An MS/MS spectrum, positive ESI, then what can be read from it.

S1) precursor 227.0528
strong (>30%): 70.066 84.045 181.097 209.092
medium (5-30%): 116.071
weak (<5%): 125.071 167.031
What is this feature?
Low-mass fragments fit 84.045 C4H6NO+. Elutes at 7.2 min.

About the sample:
Source given for the study: Streptomyces
MS platform: Q Exactive
Study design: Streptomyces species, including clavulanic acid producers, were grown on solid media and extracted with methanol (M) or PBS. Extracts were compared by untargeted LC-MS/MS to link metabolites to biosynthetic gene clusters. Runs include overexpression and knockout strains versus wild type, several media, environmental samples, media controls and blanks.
Sample metadata: genotype: wild type; extract: methanol
Project: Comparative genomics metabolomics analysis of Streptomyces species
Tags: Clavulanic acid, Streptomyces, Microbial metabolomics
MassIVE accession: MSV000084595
